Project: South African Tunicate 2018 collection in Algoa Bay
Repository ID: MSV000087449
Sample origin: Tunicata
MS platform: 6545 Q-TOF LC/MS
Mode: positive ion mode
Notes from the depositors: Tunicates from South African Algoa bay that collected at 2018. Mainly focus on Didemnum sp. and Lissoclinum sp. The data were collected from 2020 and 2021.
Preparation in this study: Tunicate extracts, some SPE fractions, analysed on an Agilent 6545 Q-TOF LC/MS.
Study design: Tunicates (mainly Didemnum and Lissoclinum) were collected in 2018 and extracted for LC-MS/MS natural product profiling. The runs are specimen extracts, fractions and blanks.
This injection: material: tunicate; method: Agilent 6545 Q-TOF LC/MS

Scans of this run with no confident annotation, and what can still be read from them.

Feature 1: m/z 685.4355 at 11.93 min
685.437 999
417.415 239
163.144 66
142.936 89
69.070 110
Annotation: The ion is C42H63NaO4P+. This ion alone may not settle the call.

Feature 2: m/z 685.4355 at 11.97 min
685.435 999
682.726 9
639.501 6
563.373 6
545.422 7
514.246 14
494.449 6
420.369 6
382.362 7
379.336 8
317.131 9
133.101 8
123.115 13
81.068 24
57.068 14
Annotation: C42H63NaO4P+; most likely C42H63O4P as [M+Na]+. No structure assigned. This ion alone may not settle the call.
Peak assignments: 133.101 C10H13+ | 379.336 C28H43+ | 494.449 C35H58O+• | 685.435 C42H63NaO4P+ precursor

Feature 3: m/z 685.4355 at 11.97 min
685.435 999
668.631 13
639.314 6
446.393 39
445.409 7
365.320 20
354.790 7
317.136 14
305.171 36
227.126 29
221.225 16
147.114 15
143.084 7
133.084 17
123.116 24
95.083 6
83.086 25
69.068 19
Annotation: C42H63NaO4P+; most likely C42H63O4P as [M+Na]+. No structure assigned. This ion alone may not settle the call.
Peak assignments: 83.086 C6H11+ | 123.116 C9H15+ | 365.320 C27H41+ | 446.393 C33H50+• | 685.435 C42H63NaO4P+ precursor

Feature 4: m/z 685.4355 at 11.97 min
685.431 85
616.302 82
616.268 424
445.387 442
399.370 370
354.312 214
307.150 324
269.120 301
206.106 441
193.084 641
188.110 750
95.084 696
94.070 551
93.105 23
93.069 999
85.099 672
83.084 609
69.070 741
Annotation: The ion is C42H63NaO4P+. This ion alone may not settle the call.

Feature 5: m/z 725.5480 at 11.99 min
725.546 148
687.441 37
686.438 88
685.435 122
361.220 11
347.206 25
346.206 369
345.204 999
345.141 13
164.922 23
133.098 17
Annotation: Formula candidates: C42H78O7P+, score 0.52. If right, neutral C42H77O7P, [M+H]+. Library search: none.

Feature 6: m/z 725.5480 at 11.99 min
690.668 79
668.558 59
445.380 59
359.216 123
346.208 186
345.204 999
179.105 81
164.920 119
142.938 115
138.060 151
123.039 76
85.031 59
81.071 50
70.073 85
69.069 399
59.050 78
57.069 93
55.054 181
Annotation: By mass alone: 69.069 C5H9+, 57.069 C4H9+, 55.054 C4H7+. Formula: undetermined. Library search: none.

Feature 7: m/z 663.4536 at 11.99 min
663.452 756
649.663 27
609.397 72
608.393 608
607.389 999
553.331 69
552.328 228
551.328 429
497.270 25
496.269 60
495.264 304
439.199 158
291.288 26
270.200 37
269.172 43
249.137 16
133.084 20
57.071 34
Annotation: C42H64O4P+; most likely C42H63O4P as [M+H]+. No structure assigned. A better scan would help confirm this.
Peak assignments: 495.264 C30H40O4P+ | 551.328 C34H48O4P+ | 607.389 C38H56O4P+ loss of C4H8 | 663.452 C42H64O4P+ precursor

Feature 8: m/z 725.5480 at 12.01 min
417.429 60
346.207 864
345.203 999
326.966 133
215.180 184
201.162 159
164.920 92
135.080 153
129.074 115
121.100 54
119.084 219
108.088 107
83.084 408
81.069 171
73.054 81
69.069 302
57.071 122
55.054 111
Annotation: By mass alone: 57.071 C4H9+, 55.054 C4H7+. Formula: undetermined. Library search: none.

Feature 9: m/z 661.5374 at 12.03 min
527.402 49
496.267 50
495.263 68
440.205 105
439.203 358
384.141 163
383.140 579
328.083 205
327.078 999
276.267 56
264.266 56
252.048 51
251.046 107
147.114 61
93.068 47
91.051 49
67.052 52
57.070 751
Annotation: Best ion formula, uncertain: C39H74NaO6+. A better scan would help confirm this.

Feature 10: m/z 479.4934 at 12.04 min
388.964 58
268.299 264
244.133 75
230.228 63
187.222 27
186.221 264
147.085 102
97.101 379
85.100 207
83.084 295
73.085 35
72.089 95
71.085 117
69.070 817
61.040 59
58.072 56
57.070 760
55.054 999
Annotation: C31H63N2O+; most likely C31H62N2O as [M+H]+. No structure assigned.
Peak assignments: 55.054 C4H7+ | 57.070 C4H9+ | 69.070 C5H9+ | 71.085 C5H11+ | 85.100 C6H13+ | 97.101 C7H13+ | 186.221 C12H28N+ | 268.299 C18H38N+
Chance of each structure for C31H62N2O [M+H]+: CCCCCCCCC=CCCCCCCCCNC(=O)NCCCCCCCCCCCC (in silico) 21% | other 79%

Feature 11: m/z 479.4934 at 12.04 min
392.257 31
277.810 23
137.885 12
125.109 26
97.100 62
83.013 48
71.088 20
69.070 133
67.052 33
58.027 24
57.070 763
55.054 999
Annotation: C31H63N2O+; most likely C31H62N2O as [M+H]+. No structure assigned.
Peak assignments: 55.054 C4H7+ | 57.070 C4H9+ | 69.070 C5H9+ | 97.100 C7H13+
Chance of each structure for C31H62N2O [M+H]+: CCCCCCCCC=CCCCCCCCCNC(=O)NCCCCCCCCCCCC (in silico) 21% | other 79%

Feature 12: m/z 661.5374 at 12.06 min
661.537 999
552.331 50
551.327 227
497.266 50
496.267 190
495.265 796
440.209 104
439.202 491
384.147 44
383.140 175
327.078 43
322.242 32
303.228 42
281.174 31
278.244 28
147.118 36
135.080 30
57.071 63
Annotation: Best ion formula, uncertain: C39H74NaO6+. Some main peaks are unassigned, so the spectrum may be mixed.

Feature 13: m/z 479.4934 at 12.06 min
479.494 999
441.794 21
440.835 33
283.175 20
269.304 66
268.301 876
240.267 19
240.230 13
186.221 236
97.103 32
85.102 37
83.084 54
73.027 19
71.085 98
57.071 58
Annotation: C31H63N2O+; most likely C31H62N2O as [M+H]+. No structure assigned. A better scan would help confirm this.
Peak assignments: 71.085 C5H11+ | 186.221 C12H28N+ | 268.301 C18H38N+ | 479.494 C31H63N2O+ precursor
Chance of each structure for C31H62N2O [M+H]+: CCCCCCCCC=CCCCCCCCCNC(=O)NCCCCCCCCCCCC (in silico) 17% | other 83%

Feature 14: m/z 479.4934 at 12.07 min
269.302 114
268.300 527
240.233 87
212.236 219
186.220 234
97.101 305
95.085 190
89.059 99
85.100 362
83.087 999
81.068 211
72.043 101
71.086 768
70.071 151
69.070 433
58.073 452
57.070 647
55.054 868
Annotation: C31H63N2O+; most likely C31H62N2O as [M+H]+. No structure assigned.
Peak assignments: 55.054 C4H7+ | 57.070 C4H9+ | 69.070 C5H9+ | 71.086 C5H11+ | 85.100 C6H13+ | 95.085 C7H11+ | 97.101 C7H13+ | 240.233 C15H30NO+ | 268.300 C18H38N+
Chance of each structure for C31H62N2O [M+H]+: CCCCCCCCC=CCCCCCCCCNC(=O)NCCCCCCCCCCCC (in silico) 21% | other 79%

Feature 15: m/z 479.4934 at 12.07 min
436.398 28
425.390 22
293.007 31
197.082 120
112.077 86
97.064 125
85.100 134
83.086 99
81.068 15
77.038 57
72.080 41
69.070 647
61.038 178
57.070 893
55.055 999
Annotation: C31H63N2O+; most likely C31H62N2O as [M+H]+. No structure assigned.
Peak assignments: 55.055 C4H7+ | 57.070 C4H9+ | 69.070 C5H9+ | 72.080 C4H10N+ | 77.038 C6H5+ | 83.086 C6H11+
Chance of each structure for C31H62N2O [M+H]+: CCCCCCCCC=CCCCCCCCCNC(=O)NCCCCCCCCCCCC (in silico) 21% | other 79%
